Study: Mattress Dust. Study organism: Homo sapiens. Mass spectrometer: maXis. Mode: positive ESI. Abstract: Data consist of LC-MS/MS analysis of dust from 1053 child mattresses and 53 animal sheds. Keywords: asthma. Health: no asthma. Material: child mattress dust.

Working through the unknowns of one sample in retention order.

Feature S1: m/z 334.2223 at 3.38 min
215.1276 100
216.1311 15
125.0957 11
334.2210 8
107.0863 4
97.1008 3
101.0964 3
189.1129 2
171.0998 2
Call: Ranked ion formulas (unconfirmed): C16H32NO6+ (score 0.65, explains 85%). Assuming C16H32NO6+: fragment formulas: 215.1276 C11H19O4+, 125.0957 C8H13O+.

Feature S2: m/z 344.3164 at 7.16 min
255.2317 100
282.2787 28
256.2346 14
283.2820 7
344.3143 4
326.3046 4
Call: Best ion formula, uncertain: C20H42NO3+.
Fragment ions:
- 344.3143 C20H42NO3+ precursor
- 282.2787 C18H36NO+ (C2H6O2 lost)
- 255.2317 C16H31O2+ (C4H11NO lost)

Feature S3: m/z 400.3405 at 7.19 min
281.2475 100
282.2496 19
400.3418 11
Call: Likely formula C23H46NO4 ([M]+, ion C23H46NO4+).
Candidates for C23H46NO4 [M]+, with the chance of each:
- CCCCCCC=CCCCCCCCC(=O)OCC[N+](C)(CCO)CCO (0.25)
- 2-[(3S)-3-acetyloxyhexadecanoyl]oxyethyl-trimethylazanium, CCCCCCCCCCCCCC(CC(=O)OCC[N+](C)(C)C)OC(C)=O (0.09)
- something else (0.66)
Fragment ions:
- 400.3418 C23H46NO4+ precursor
- 281.2475 C18H33O2+

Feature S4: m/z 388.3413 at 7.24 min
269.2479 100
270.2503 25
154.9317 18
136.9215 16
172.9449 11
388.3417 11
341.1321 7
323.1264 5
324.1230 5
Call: Likely formula C22H46NO4 ([M]+, ion C22H46NO4+).
Candidates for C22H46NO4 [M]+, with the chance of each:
- CCCCCCCCCCCCCCC(=O)OCC[N+](C)(CCO)CCO (in silico) (0.16)
- CCCCCCCCCCCCCC(=O)OCCC[N+](C)(CCO)CCO (in silico) (0.03)
- something else (0.81)
Fragment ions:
- 388.3417 C22H46NO4+ precursor
- 269.2479 C17H33O2+

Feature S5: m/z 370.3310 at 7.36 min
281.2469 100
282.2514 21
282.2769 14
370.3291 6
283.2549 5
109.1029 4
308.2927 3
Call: Likely formula C22H44NO3 ([M]+, ion C22H44NO3+).
Candidates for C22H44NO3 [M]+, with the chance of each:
- CCCCCCC=CCCCCCCCC(=O)OCC[N+](C)(C)CCO (in silico) (0.19)
- something else (0.81)
Fragment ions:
- 370.3291 C22H44NO3+ precursor
- 282.2769 C18H36NO+ (C4H8O2 lost)
- 281.2469 C18H33O2+ (C4H11NO lost)
- 109.1029 C8H13+

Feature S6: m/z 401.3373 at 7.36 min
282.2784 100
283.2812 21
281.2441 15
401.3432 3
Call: [M+H]+ of C22H44N2O4; a weak lead is CCCCCCCCCCCCCCCC(=O)NCCN(CCO)CC(=O)O or something close to it. Class: Carboxylic acids and derivatives.
Candidates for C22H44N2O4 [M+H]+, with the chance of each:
- CCCCCCCCCCCCCCCC(=O)NCCN(CCO)CC(=O)O (0.63)
- something else (0.37)
Fragment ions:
- 282.2784 C18H36NO+
- 281.2441 C18H33O2+

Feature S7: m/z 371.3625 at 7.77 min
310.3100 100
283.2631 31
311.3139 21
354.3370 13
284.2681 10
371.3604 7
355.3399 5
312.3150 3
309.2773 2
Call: Likely formula C22H46N2O2 ([M+H]+, ion C22H47N2O2+).
Candidates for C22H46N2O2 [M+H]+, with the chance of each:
- N-[2-(2-hydroxyethylamino)ethyl]octadecanamide, CCCCCCCCCCCCCCCCCC(=O)NCCNCCO (0.30)
- N-(2-aminoethyl)-N-(2-hydroxyethyl)octadecanamide, CCCCCCCCCCCCCCCCCC(=O)N(CCN)CCO (0.03)
- something else (0.67)
Fragment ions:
- 371.3604 C22H47N2O2+ precursor
- 354.3370 C22H44NO2+ (NH3 lost)
- 310.3100 C20H40NO+ (C2H7NO lost)
- 283.2631 C18H35O2+ (C4H12N2 lost)

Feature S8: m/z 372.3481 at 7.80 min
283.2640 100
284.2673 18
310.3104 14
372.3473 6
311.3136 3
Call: Likely formula C22H45NO3 ([M+H]+, ion C22H46NO3+).
Candidates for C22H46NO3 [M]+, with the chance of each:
- 2-hexadecanoyloxyethyl-(2-hydroxyethyl)-dimethylazanium, CCCCCCCCCCCCCCCC(=O)OCC[N+](C)(C)CCO (0.11)
- something else (0.89)
Fragment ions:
- 372.3473 C22H46NO3+ precursor
- 310.3104 C20H40NO+ (C2H6O2 lost)
- 283.2640 C18H35O2+ (C4H11NO lost)

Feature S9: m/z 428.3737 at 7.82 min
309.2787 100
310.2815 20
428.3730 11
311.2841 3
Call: [M]+ of C25H50NO4; a weak lead is CCCCCCCCC=CCCCCCCCC(=O)OCC[N+](C)(CCO)CCO or something close to it.
Candidates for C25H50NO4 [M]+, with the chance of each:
- CCCCCCCCC=CCCCCCCCC(=O)OCC[N+](C)(CCO)CCO (0.59)
- something else (0.41)
Fragment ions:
- 428.3730 C25H50NO4+ precursor
- 309.2787 C20H37O2+

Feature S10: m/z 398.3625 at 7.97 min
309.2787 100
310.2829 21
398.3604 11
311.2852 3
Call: [M]+ of C24H48NO3; a weak lead is CCCCCCCCC=CCCCCCCCC(=O)OCC[N+](C)(C)CCO or something close to it. Class: Fatty Acyls.
Candidates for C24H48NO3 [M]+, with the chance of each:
- CCCCCCCCC=CCCCCCCCC(=O)OCC[N+](C)(C)CCO (0.58)
- something else (0.42)
Fragment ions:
- 398.3604 C24H48NO3+ precursor
- 309.2787 C20H37O2+ (C4H11NO lost)

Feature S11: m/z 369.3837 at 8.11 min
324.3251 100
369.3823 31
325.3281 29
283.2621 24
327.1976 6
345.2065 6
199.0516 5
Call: Best ion formula, uncertain: C23H49N2O+. This scan alone may not settle the call.
Candidates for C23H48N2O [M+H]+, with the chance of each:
- Stearamidopropyl dimethylamine, CCCCCCCCCCCCCCCCCC(=O)NCCCN(C)C (0.24)
- N-[3-(dimethylamino)propyl]-16-methylheptadecanamide, CC(C)CCCCCCCCCCCCCCC(=O)NCCCN(C)C (0.12)
- something else (0.64)
Fragment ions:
- 369.3823 C23H49N2O+ precursor
- 324.3251 C21H42NO+ (C2H7N lost)

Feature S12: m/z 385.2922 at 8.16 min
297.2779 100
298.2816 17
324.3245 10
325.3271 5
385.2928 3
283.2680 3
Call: No confident match or formula.

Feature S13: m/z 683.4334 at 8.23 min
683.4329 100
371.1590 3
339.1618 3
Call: Tentatively Dereplicator Identification - 26-deoxylaidlomycin, CCC(=O)OC(C(C)C(=O)O)C(C)C1OC2(CCC(C)(C3CCC(C)(C4OC(C5OC(C)(O)C(C)CC5C)CC4C)O3)O2)CC(O)C1C (C37H62O11, [M+H]+). This scan alone may not settle the call.
Candidates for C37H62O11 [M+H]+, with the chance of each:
- Dereplicator Identification - 26-deoxylaidlomycin, CCC(=O)OC(C(C)C(=O)O)C(C)C1OC2(CCC(C)(C3CCC(C)(C4OC(C5OC(C)(O)C(C)CC5C)CC4C)O3)O2)CC(O)C1C (0.60)
- CCC(=O)OC(C(C)C(=O)O)C(C)C1OC2(CCC1C)CCC(C)(C1CCC(C)(C3OC(C4OC(O)(CO)C(C)CC4C)CC3C)O1)O2 (in silico) (0.03)
- something else (0.37)
Fragment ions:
- 683.4329 C37H63O11+ precursor
- 371.1590 C14H27O11+

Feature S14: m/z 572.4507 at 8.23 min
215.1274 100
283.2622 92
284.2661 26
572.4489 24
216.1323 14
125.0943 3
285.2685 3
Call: Best ion formula, uncertain: C32H62NO7+.
Candidates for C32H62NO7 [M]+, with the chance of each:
- CCCCCCCCCCCCCCCC(=O)OCC[N+](C)(CCO)CCOC(=O)CCCCCCCC(=O)O (in silico) (0.14)
- something else (0.86)
Fragment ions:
- 572.4489 C32H62NO7+ precursor
- 283.2622 C18H35O2+
- 215.1274 C11H19O4+

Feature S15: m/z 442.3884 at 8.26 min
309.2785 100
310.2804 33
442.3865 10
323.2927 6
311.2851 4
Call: Best ion formula, uncertain: C26H52NO4+. Another ion of the same compound would help confirm this.
Fragment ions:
- 442.3865 C26H52NO4+ precursor
- 323.2927 C21H39O2+
- 309.2785 C20H37O2+

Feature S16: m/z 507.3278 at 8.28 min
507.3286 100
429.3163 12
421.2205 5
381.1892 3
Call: Best ion formula, uncertain: C29H47O7+. This scan alone may not settle the call.

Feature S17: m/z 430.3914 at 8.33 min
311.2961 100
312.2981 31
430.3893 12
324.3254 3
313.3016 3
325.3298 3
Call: [M]+ of C25H52NO4; a weak lead is bis(2-hydroxyethyl)-methyl-(2-octadecanoyloxyethyl)azanium, CCCCCCCCCCCCCCCCCC(=O)OCC[N+](C)(CCO)CCO or something close to it.
Candidates, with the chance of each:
- bis(2-hydroxyethyl)-methyl-(2-octadecanoyloxyethyl)azanium, CCCCCCCCCCCCCCCCCC(=O)OCC[N+](C)(CCO)CCO as [M]+ (0.62)
- 2-(2-prop-2-enoxyethoxy)ethyl octadecanoate, C=CCOCCOCCOC(=O)CCCCCCCCCCCCCCCCC as [M+NH4]+ (0.04)
- 2-[2-[2-(methylamino)ethoxy]ethoxy]ethyl octadecanoate, CCCCCCCCCCCCCCCCCC(=O)OCCOCCOCCNC as [M+H]+ (0.03)
- something else (0.31)
Fragment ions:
- 430.3893 C25H52NO4+ precursor
- 311.2961 C20H39O2+

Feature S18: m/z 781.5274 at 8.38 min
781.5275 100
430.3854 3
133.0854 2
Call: Best ion formula, uncertain: C38H78NaO14+. Another ion of the same compound would help confirm this.

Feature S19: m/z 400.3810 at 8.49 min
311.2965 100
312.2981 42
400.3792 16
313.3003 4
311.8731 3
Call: [M]+ of C24H50NO3; a weak lead is 2-hydroxyethyl-dimethyl-(2-octadecanoyloxyethyl)azanium, CCCCCCCCCCCCCCCCCC(=O)OCC[N+](C)(C)CCO or something close to it.
Candidates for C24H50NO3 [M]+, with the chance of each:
- 2-hydroxyethyl-dimethyl-(2-octadecanoyloxyethyl)azanium, CCCCCCCCCCCCCCCCCC(=O)OCC[N+](C)(C)CCO (0.59)
- something else (0.41)
Fragment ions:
- 400.3792 C24H50NO3+ precursor
- 311.2965 C20H39O2+ (C4H11NO lost)

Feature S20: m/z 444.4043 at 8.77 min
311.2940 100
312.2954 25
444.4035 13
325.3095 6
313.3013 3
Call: Best ion formula, uncertain: C26H54NO4+.
Candidates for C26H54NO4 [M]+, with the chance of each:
- CCCCCCCCCCCCCCCCCC(=O)OCC[N+](C)(C)CCOCCO (in silico) (0.11)
- something else (0.89)
Fragment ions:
- 444.4035 C26H54NO4+ precursor
- 325.3095 C21H41O2+
- 311.2940 C20H39O2+

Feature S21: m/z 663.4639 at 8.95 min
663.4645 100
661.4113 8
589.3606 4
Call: Best ion formula, uncertain: C33H68NaO11+. Another ion of the same compound would help confirm this.

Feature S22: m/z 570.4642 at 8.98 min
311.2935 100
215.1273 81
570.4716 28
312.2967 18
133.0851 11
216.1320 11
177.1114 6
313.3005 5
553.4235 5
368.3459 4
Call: Likely formula C29H60O9 ([M+NH4]+, ion C29H64NO9+). This scan alone may not settle the call.
Candidates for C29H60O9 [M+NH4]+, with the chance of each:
- CCCCCCCCCCCCCOCCOCCOCCOCCOCCOCCOCCOCCO (0.20)
- CC(C)CCCCCCCCCCOCCOCCOCCOCCOCCOCCOCCOCCO (0.07)
- something else (0.73)
Fragment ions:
- 311.2935 C20H39O2+
- 215.1273 C11H19O4+
- 177.1114 C8H17O4+
- 133.0851 C6H13O3+

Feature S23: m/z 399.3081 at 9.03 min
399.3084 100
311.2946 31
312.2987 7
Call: [M+Na]+ of C21H44O5; a weak lead is 2-[2-[2-(2-tridecan-7-yloxyethoxy)ethoxy]ethoxy]ethanol, CCCCCCC(CCCCCC)OCCOCCOCCOCCO or something close to it. Class: Organooxygen compounds. Another ion of the same compound would help confirm this.
Fragment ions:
- 399.3084 C21H44NaO5+ precursor
- 311.2946 C20H39O2+ (CH5NaO3 lost)

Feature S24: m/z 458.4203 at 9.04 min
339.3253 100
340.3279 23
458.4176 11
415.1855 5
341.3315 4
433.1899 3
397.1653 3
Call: Ranked ion formulas (unconfirmed): C27H56NO4+ (score 0.42, explains 53%).

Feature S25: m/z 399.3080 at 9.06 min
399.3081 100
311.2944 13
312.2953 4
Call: [M+Na]+ of C21H44O5; a weak lead is 2-[2-[2-(2-tridecan-7-yloxyethoxy)ethoxy]ethoxy]ethanol, CCCCCCC(CCCCCC)OCCOCCOCCOCCO or something close to it. Class: Organooxygen compounds. Another ion of the same compound would help confirm this.
Fragment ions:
- 399.3081 C21H44NaO5+ precursor
- 311.2944 C20H39O2+ (CH5NaO3 lost)

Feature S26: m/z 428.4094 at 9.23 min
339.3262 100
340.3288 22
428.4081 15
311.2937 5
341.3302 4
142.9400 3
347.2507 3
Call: Likely formula C26H54NO3 ([M]+, ion C26H54NO3+).
Candidates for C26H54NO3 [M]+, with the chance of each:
- CCCCCCCCCCCCCCCCCCCC(=O)OCC[N+](C)(C)CCO (in silico) (0.17)
- something else (0.83)
Fragment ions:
- 428.4081 C26H54NO3+ precursor
- 339.3262 C22H43O2+ (C4H11NO lost)
- 311.2937 C20H39O2+

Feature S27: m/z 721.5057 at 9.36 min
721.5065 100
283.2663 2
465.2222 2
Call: Likely formula C36H74O12 ([M+Na]+, ion C36H74NaO12+). Class: Organooxygen compounds. Another ion of the same compound would help confirm this.
Fragment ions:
- 721.5065 C36H74NaO12+ precursor
- 283.2663 C18H35O2+

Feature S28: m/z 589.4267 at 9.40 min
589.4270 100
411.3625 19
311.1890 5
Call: Best ion formula, uncertain: C32H61O9+. This scan alone may not settle the call.
Candidates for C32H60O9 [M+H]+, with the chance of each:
- C=C(C)C(=O)OCCOCCOCCOCCOCCOCCOC(=O)CCCCCCCCCCCCCCC (0.17)
- something else (0.83)
Fragment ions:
- 589.4270 C32H61O9+ precursor
- 411.3625 C29H47O+

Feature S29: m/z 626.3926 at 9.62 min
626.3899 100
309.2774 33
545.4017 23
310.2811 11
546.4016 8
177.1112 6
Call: Ranked ion formulas (unconfirmed): C30H62NO8P2+ (score 0.08, explains 100%).

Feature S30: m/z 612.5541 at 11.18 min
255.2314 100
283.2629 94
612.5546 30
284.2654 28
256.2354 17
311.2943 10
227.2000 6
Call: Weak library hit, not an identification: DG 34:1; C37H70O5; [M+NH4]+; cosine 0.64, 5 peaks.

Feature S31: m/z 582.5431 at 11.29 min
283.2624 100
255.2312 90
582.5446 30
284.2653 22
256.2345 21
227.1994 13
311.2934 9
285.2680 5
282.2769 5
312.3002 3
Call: Best ion formula, uncertain: C36H72NO4+. Class: Fatty Acyls.
Fragment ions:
- 582.5446 C36H72NO4+ precursor
- 311.2934 C20H39O2+
- 283.2624 C18H35O2+
- 282.2769 C18H36NO+
- 255.2312 C16H31O2+
- 227.1994 C14H27O2+

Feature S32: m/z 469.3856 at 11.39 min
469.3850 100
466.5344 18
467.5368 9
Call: The ion is C26H54NaO5+. Another ion of the same compound would help confirm this.

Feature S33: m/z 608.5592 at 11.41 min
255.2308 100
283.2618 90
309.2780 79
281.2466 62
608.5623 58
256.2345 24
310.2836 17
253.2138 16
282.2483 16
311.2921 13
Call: Best ion formula, uncertain: C38H74NO4+.
Candidates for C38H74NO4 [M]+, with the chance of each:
- CCCCCCCCC=CCCCCCCCC(=O)OCC[N+](C)(C)CCOC(=O)CCCCCCCCCCCCC (in silico) (0.20)
- something else (0.80)
Fragment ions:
- 608.5623 C38H74NO4+ precursor
- 311.2921 C20H39O2+
- 309.2780 C20H37O2+
- 283.2618 C18H35O2+
- 281.2466 C18H33O2+
- 255.2308 C16H31O2+
- 253.2138 C16H29O2+

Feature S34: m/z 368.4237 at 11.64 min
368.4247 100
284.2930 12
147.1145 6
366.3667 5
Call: Best ion formula, uncertain: C25H54N+.
